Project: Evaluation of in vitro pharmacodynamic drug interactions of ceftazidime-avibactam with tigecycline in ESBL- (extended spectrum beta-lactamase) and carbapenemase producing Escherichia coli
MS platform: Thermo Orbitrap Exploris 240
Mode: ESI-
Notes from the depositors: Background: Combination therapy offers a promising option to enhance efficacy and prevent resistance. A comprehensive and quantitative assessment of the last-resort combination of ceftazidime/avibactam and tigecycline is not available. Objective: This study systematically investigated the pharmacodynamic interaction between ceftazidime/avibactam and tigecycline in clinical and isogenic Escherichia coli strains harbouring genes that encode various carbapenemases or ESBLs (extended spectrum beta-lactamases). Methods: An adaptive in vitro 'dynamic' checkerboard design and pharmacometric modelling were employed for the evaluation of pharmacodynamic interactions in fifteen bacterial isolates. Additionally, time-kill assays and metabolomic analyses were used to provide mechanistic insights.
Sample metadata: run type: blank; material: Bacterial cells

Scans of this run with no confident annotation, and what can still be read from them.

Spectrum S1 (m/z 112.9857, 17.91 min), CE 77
68.996|100 CF3-, 77.970|8, 112.986|10 precursor.
ID: Likely formula C2HF3O2 ([M-H]-, ion C2F3O2-). This scan alone may not settle the call.
Candidates for C2HF3O2 [M-H]-, with the chance of each: Trifluoroacetic acid, O=C(O)C(F)(F)F, p=0.47; 2,2-difluoro-2-hydroxyacetyl fluoride, O=C(F)C(O)(F)F, p=0.09; 3,3,4-trifluorodioxetane, FC1OOC1(F)F, p=0.04; other, p=0.40

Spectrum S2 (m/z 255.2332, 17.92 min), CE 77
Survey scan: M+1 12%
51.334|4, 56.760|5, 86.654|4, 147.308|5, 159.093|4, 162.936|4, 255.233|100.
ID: Ion formula C16H31O2-; adduct and structure open. This scan alone may not settle the call.

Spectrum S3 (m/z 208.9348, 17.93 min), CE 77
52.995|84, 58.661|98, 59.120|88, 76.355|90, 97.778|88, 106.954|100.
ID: Ion formula probably C2H6ClO5S2-. Another ion of the same compound would help confirm this. Some main peaks are unassigned, so the spectrum may be mixed.

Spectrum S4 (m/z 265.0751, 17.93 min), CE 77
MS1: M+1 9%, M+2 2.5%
50.578|31, 56.640|32, 59.014|100 C2H3O2-, 66.451|32, 96.961|52 HO4S-.
ID: Likely formula C10H18O6S ([M-H]-, ion C10H17O6S-). This scan alone may not settle the call.

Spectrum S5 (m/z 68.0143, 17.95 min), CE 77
41.247|6, 43.043|5, 50.004|58 C3N-, 68.014|100 precursor.
ID: Likely formula C3H3NO ([M-H]-, ion C3H2NO-). This scan alone may not settle the call.

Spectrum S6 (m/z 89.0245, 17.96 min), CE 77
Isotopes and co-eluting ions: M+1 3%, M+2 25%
43.019|43 C2H3O-, 51.214|5, 53.324|5, 53.805|5, 54.791|5, 61.091|5, 65.447|5, 70.152|6, 73.226|6, 89.025|100 precursor.
ID: Ion formula C3H5O3-; adduct and structure open. This scan alone may not settle the call.

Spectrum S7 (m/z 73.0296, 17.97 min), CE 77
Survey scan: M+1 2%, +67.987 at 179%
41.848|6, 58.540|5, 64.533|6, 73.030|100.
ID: Ion formula probably C3H5O2-. This scan alone may not settle the call.

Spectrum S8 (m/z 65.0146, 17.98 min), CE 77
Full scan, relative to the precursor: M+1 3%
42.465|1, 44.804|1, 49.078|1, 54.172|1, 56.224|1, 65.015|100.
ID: Ion formula C3HN2-; adduct and structure open. This scan alone may not settle the call.

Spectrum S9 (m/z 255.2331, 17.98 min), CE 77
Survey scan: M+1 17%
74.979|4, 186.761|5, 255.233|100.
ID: Ion formula C16H31O2-; adduct and structure open. This scan alone may not settle the call.

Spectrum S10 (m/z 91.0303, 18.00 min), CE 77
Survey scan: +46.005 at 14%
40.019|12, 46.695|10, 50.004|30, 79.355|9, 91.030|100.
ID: Ion formula C5H3N2-; adduct and structure open. This scan alone may not settle the call.

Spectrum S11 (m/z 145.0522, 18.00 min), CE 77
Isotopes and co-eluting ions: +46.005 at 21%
74.081|32, 118.042|100 C6H4N3-, 131.947|37, 145.053|32 precursor.
ID: Ion formula probably C7H5N4-. This scan alone may not settle the call.

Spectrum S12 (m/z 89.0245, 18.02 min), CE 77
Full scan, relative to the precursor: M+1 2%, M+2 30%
42.429|6, 43.019|39 C2H3O-, 66.688|6, 82.366|7, 89.025|100 precursor.
ID: Ion formula C3H5O3-; adduct and structure open. This scan alone may not settle the call.

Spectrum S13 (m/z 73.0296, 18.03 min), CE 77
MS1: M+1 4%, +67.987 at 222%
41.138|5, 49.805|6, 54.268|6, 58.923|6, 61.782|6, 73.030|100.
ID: Ion formula C3H5O2-; adduct and structure open. This scan alone may not settle the call.

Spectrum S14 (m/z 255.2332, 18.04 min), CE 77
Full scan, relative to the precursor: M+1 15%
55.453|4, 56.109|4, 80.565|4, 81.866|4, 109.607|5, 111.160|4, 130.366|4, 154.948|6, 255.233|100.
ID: Ion formula C16H31O2-; adduct and structure open. This scan alone may not settle the call.

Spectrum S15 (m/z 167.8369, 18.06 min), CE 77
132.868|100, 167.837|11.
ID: Likely inorganic or metal-containing ion. This scan alone may not settle the call.

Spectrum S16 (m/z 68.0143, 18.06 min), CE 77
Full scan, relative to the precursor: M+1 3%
48.507|4, 50.004|47 C3N-, 68.014|100 precursor.
ID: Likely formula C3H3NO ([M-H]-, ion C3H2NO-). This scan alone may not settle the call.

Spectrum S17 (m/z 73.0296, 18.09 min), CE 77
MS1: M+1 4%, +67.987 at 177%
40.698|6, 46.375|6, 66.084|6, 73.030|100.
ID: Ion formula C3H5O2-; adduct and structure open. This scan alone may not settle the call.

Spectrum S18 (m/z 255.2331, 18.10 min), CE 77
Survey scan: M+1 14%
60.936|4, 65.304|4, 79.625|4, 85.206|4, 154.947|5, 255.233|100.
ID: Ion formula C16H31O2-; adduct and structure open. This scan alone may not settle the call.

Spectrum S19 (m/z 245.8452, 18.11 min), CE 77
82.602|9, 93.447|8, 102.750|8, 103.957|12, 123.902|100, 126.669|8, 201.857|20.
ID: Likely inorganic or metal-containing ion.

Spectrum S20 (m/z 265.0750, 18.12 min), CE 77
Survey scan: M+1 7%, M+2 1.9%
59.014|100 C2H3O2-, 96.960|28 HO4S-, 146.957|17, 153.043|16.
ID: Ion formula probably C10H17O6S-.

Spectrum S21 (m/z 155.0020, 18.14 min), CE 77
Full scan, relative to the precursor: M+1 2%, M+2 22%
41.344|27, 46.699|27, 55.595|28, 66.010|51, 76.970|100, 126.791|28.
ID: Ion formula C3H7O5S-; adduct and structure open. This scan alone may not settle the call.

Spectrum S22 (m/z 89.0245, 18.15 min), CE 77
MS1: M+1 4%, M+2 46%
40.694|6, 41.003|8 C2HO-, 43.019|49 C2H3O-, 89.024|100 precursor.
ID: Ion formula C3H5O3-; adduct and structure open.

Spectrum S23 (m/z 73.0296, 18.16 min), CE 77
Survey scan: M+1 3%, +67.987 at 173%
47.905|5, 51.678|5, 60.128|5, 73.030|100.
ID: Ion formula probably C3H5O2-. This scan alone may not settle the call.

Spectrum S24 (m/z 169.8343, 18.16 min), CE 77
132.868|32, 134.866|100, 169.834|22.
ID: Likely inorganic or metal-containing ion. This scan alone may not settle the call.

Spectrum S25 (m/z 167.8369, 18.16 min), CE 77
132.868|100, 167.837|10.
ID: Likely inorganic or metal-containing ion. This scan alone may not settle the call.
